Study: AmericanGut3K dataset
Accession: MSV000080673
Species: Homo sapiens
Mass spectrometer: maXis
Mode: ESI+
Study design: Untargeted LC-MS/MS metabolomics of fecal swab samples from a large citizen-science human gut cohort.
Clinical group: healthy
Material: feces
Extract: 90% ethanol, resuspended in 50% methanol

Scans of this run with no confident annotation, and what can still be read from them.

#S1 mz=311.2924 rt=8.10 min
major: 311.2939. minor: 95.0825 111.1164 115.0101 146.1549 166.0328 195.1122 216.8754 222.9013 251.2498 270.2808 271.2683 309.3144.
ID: Best ion formula, uncertain: C20H39O2+. This scan alone may not settle the call.

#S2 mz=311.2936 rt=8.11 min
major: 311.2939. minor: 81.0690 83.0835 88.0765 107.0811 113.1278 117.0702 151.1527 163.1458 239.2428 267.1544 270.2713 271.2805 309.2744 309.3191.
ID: Composition C20H39O2+; not identified further. This scan alone may not settle the call.

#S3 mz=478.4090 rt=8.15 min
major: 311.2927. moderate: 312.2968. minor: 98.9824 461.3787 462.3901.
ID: Composition C26H56NO6+; not identified further. Some main peaks are unassigned, so the spectrum may be mixed.

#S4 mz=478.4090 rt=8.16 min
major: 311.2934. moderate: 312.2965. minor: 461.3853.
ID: Composition C26H56NO6+; not identified further. Some main peaks are unassigned, so the spectrum may be mixed.

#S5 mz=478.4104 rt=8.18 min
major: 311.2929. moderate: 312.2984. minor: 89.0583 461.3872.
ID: Composition C26H56NO6+; not identified further. Some main peaks are unassigned, so the spectrum may be mixed.

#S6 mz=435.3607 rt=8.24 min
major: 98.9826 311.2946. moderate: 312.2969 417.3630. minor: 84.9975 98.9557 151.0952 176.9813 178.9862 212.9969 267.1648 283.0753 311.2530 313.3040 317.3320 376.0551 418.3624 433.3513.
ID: Composition C24H52O4P+; not identified further. This scan alone may not settle the call.

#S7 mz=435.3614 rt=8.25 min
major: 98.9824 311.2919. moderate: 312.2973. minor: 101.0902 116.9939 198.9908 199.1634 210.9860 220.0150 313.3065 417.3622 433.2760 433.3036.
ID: Best ion formula, uncertain: C24H52O4P+. This scan alone may not settle the call. Some main peaks are unassigned, so the spectrum may be mixed.

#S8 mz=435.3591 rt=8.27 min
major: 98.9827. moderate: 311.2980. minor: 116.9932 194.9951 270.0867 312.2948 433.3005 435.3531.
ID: Composition C24H52O4P+; not identified further. This scan alone may not settle the call. Some main peaks are unassigned, so the spectrum may be mixed.

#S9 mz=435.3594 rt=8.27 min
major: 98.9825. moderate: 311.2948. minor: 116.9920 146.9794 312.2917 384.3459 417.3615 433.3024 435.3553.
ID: Composition C24H52O4P+; not identified further. This scan alone may not settle the call. Some main peaks are unassigned, so the spectrum may be mixed.

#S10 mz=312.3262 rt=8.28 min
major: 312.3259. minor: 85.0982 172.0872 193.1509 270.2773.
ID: Likely formula C20H41NO ([M+H]+, ion C20H42NO+).

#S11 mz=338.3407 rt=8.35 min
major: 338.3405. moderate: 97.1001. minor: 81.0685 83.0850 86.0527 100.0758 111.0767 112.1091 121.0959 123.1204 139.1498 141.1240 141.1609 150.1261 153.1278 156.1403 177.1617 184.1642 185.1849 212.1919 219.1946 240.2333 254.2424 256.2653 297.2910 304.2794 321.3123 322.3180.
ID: Best ion formula, uncertain: C22H44NO+. This scan alone may not settle the call.

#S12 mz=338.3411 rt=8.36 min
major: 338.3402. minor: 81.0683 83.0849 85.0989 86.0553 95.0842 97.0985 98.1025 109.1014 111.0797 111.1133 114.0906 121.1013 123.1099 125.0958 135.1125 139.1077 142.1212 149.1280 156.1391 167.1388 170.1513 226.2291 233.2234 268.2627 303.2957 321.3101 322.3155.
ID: Composition C22H44NO+; not identified further. This scan alone may not settle the call.

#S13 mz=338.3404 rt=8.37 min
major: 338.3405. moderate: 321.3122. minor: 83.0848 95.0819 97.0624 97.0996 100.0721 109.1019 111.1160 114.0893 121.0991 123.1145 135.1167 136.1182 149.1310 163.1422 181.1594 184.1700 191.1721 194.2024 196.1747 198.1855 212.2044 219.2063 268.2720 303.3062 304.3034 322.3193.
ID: Composition C22H44NO+; not identified further. This scan alone may not settle the call.

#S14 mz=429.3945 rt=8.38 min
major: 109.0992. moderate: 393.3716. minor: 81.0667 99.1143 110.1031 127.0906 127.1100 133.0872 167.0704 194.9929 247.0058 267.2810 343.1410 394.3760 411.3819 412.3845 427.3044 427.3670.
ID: Composition C26H53O4+; not identified further. This scan alone may not settle the call. Some main peaks are unassigned, so the spectrum may be mixed.

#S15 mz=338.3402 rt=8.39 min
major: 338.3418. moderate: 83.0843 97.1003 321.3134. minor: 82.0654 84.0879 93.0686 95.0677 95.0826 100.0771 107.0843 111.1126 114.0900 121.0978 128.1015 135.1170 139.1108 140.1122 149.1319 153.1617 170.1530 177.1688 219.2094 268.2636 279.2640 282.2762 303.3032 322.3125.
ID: Likely the lipid FA 22:1 amide (C22H43NO, [M+H]+).

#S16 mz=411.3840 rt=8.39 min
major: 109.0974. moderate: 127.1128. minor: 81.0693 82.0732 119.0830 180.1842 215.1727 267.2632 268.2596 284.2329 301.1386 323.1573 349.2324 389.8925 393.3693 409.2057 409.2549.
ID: Composition C26H51O3+; not identified further. This scan alone may not settle the call.

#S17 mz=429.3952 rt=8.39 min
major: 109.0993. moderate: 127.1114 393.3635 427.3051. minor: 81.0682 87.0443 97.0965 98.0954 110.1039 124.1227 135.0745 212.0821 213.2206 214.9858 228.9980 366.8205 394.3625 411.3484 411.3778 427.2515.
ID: Composition C26H53O4+; not identified further. This scan alone may not settle the call. Some main peaks are unassigned, so the spectrum may be mixed.

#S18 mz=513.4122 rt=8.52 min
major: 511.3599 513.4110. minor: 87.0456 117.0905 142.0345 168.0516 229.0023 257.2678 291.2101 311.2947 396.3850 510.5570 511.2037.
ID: Best ion formula, uncertain: C28H58NaO6+. Another ion of the same compound would help confirm this.

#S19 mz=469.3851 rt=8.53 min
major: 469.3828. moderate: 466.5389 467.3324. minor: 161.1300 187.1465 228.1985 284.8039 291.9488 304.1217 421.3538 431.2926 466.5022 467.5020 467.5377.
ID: Best ion formula, uncertain: C26H54NaO5+. Another ion of the same compound would help confirm this.
